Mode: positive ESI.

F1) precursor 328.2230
116.0709  100.0 <C5H10NO2+>, 86.0966  65.2 <C5H12N+>, 185.1653  51.3 <C10H21N2O+>, 213.1602  21.4 <C11H21N2O2+>, 72.0811  19.0 <C4H10N+>, 70.0655  12.6 <C4H8N+>, 186.1687  4.5, 117.0741  4.4, 187.1446  3.9
Result: [M+H]+ of C16H29N3O4; a weak lead is Leu-Val-Pro, CC(C)CC(N)C(=O)NC(C(=O)N1CCCC1C(=O)O)C(C)C or something close to it. Elutes at 2.0 min.
Chance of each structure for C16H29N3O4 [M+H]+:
Ile-Val-Pro, CCC(C)C(N)C(=O)NC(C(=O)N1CCCC1C(=O)O)C(C)C 10%
Val-Ile-Pro, CCC(C)C(NC(=O)C(N)C(C)C)C(=O)N1CCCC1C(=O)O 8%
Leu-Val-Pro, CC(C)CC(N)C(=O)NC(C(=O)N1CCCC1C(=O)O)C(C)C 6%
Val-Leu-Pro, CC(C)CC(NC(=O)C(N)C(C)C)C(=O)N1CCCC1C(=O)O 4%
something else 72%

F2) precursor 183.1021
153.0549  100.0 <C8H9O3+ loss of C2H6>, 125.0600  48.7 <C7H9O2+ loss of C3H6O>, 113.9639  37.6, 154.0627  26.1 <C8H10O3+•>, 99.0442  11.5 <C5H7O2+ loss of C5H8O>, 123.0807  8.9 <C8H11O+ loss of C2H4O2>, 165.0913  8.5 <C10H13O2+ loss of H2O>, 131.9746  8.5, 141.9589  8.0, 170.0575  7.2
Result: Ion C10H15O3+, likely [M+H]+ of C10H14O3; structure open. Elutes at 2.1 min.

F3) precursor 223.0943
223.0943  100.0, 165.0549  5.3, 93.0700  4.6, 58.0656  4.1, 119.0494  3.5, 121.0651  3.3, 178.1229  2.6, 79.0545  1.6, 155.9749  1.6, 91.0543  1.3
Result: Ion C10H16NaO4+, likely [M+Na]+ of C10H16O4; structure open. Elutes at 1.9 min.

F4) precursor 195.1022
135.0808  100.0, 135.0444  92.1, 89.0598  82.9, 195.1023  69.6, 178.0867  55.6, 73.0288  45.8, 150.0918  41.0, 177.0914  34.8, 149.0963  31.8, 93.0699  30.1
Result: Losses from the precursor: H2O to 177.0914, CH2O2 to 149.0963, C2H4O2 to 135.0808. Low-mass fragments fit 150.0918 C9H12NO+, 149.0963 C10H13O+, 135.0808 C9H11O+, 93.0699 C7H9+, 89.0598 C4H9O2+, 73.0288 C3H5O2+. Possible markers: 89.0598 (polyethylene glycol unit). No confident formula. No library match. Elutes at 2.1 min.

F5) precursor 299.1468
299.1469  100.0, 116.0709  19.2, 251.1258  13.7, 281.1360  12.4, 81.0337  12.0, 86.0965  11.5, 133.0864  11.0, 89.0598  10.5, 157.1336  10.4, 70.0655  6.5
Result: Losses from the precursor: H2O to 281.1360. Ranked ion formulas (unconfirmed): C11H19N6O4+ (72% of fragment height). The first would be C11H18N6O4 as [M+H]+. If C11H19N6O4+: main product ions: 281.1360 C11H17N6O3+, 251.1258 C10H15N6O2+, 157.1336 C8H17N2O+, 133.0864 C6H13O3+, 116.0709 C5H10NO2+, 89.0598 C4H9O2+, 86.0965 C5H12N+, 81.0337 C5H5O+, 70.0655 C4H8N+. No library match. Elutes at 1.7 min.

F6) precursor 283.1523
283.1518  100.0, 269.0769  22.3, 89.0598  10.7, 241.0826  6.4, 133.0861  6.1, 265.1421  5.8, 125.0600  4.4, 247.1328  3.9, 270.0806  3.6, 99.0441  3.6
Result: Losses from the precursor: H2O to 265.1421. Low-mass fragments fit 133.0861 C6H13O3+, 125.0600 C7H9O2+, 99.0441 C5H7O2+, 89.0598 C4H9O2+. Possible markers: 133.0861 (polyethylene glycol unit), 89.0598 (polyethylene glycol unit). No confident formula. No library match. Elutes at 2.0 min.

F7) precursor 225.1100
225.1099  100.0 <C10H18NaO4+ (precursor)>, 123.0807  12.6 <C8H11O+>, 93.0700  10.3 <C7H9+>, 99.0442  10.1 <C5H7O2+>, 208.0969  9.2, 207.0997  9.2 <C10H16NaO3+ loss of H2O>, 121.1014  8.9 <C9H13+>, 149.0963  8.8 <C10H13O+ loss of H5NaO3>, 207.1384  8.7, 165.0549  8.7
Result: Ion C10H18NaO4+, likely [M+Na]+ of C10H18O4; structure open. This scan alone may not settle the call. Elutes at 1.7 min.

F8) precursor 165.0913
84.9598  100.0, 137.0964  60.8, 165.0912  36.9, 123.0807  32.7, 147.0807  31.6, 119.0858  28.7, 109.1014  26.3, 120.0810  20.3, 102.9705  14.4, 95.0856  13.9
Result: Losses from the precursor: H2O to 147.0807, CO to 137.0964, C2H2O to 123.0807, CH2O2 to 119.0858. Low-mass fragments fit 137.0964 C9H13O+, 123.0807 C8H11O+, 120.0810 C8H10N+, 119.0858 C9H11+, 109.1014 C8H13+, 95.0856 C7H11+. Possible markers: 120.0810 (phenylalanine immonium). No confident formula. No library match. Elutes at 1.7 min.

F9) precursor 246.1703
132.0295  100.0 <C4H6NO4+>, 86.0238  42.9 <C3H4NO2+>, 213.1126  35.1, 153.0912  32.2 <C9H13O2+ loss of C3H11NO2>, 129.1026  17.2, 86.0966  16.7 <C5H12N+>, 211.0968  13.4, 183.1019  11.6 <C10H15O3+ loss of C2H9NO>, 193.0865  10.9, 195.1022  10.2
Result: Tentative composition C12H24NO4+. Elutes at 2.0 min.

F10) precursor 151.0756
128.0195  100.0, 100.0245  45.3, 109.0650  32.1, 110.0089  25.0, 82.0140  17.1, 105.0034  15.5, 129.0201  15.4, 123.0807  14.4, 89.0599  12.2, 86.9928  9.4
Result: Ion formula C9H11O2+; adduct and structure open. Some main peaks are unassigned, so the spectrum may be mixed. Elutes at 2.0 min.

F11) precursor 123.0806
123.0807  100.0 <C8H11O+ (precursor)>, 96.0444  20.7, 95.0856  16.3 <C7H11+ loss of CO>, 67.0546  12.2 <C5H7+ loss of C3H4O>, 81.0702  11.1 <C6H9+ loss of C2H2O>, 80.0498  8.3, 79.0545  8.0 <C6H7+ loss of C2H4O>, 112.0394  7.5, 105.0701  7.4 <C8H9+ loss of H2O>, 96.0808  5.7
Result: Ion formula C8H11O+; adduct and structure open. Elutes at 1.9 min.

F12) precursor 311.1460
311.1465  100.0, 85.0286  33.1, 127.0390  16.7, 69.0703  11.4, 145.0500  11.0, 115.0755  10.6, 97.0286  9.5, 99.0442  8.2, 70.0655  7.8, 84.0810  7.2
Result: Low-mass fragments fit 145.0500 C6H9O4+, 127.0390 C6H7O3+, 115.0755 C6H11O2+, 99.0442 C5H7O2+, 97.0286 C5H5O2+, 85.0286 C4H5O2+, 84.0810 C5H10N+, 70.0655 C4H8N+, 69.0703 C5H9+. Possible markers: 84.0810 (lysine or pipecolate immonium), 70.0655 (proline immonium). No confident formula. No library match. Elutes at 1.8 min.

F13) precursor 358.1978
116.0708  100.0 <C5H10NO2+>, 215.1393  38.3 <C10H19N2O3+>, 86.0966  23.3 <C5H12N+>, 70.0654  18.1 <C4H8N+>, 197.1288  15.7 <C10H17N2O2+>, 243.1343  12.6 <C11H19N2O4+>, 102.0551  6.7 <C4H8NO2+>, 129.0663  6.3 <C5H9N2O2+>, 72.0812  5.4 <C4H10N+>, 84.0809  5.1 <C5H10N+>
Result: [M+H]+ of C16H27N3O6; a weak lead is Glu-Ile-Pro, CCC(C)C(NC(=O)C(N)CCC(=O)O)C(=O)N1CCCC1C(=O)O or something close to it. Elutes at 1.7 min.
Chance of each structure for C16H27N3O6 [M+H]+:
Glu-Ile-Pro, CCC(C)C(NC(=O)C(N)CCC(=O)O)C(=O)N1CCCC1C(=O)O 24%
Glu-Leu-Pro, CC(C)CC(NC(=O)C(N)CCC(=O)O)C(=O)N1CCCC1C(=O)O 11%
something else 65%

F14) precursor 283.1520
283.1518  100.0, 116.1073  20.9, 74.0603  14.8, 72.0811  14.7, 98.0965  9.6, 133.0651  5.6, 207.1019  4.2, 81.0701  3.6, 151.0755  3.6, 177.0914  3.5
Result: Low-mass fragments fit 116.1073 C6H14NO+, 98.0965 C6H12N+, 81.0701 C6H9+, 74.0603 C3H8NO+, 72.0811 C4H10N+. No confident formula. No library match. Elutes at 1.9 min.

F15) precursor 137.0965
137.0964  100.0 <C9H13O+ (precursor)>, 121.0399  70.1, 67.0545  36.9 <C5H7+ loss of C4H6O>, 124.0396  35.0, 109.1014  29.6 <C8H13+ loss of CO>, 110.0605  28.3, 95.0855  27.9 <C7H11+ loss of C2H2O>, 96.0445  25.6, 91.0543  22.4 <C7H7+ loss of C2H6O>, 81.0701  22.0 <C6H9+ loss of C3H4O>
Result: Tentative composition C9H13O+. Elutes at 1.7 min.

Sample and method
Organism or sample type: Homo sapiens
Mass spectrometer: Q Exactive
Study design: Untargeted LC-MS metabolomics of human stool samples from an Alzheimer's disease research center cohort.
This injection: material: stool
Study: U19 Stanford ADRC Samples
Keywords: metabolomics, stool samples
